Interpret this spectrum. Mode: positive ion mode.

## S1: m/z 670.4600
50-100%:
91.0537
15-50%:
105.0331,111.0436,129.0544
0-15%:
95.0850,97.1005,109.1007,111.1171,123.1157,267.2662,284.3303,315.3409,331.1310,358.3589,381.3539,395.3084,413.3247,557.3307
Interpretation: Fragments with one fitting formula: 129.0544 C6H9O3+, 111.0436 C6H7O2+, 109.1007 C8H13+, 95.0850 C7H11+, 91.0537 C7H7+. Formula: undetermined. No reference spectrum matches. RT 45.1 min.

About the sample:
Source: Homo sapiens
Instrument: LTQ Orbitrap Velos
Study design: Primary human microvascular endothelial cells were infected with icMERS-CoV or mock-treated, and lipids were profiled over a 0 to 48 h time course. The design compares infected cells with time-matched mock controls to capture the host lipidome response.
Material: primary human microvascular endothelial cells
Extract: MPLEx chloroform phase (lipids)
Time: 36 h
Treatment: mock infection
Method: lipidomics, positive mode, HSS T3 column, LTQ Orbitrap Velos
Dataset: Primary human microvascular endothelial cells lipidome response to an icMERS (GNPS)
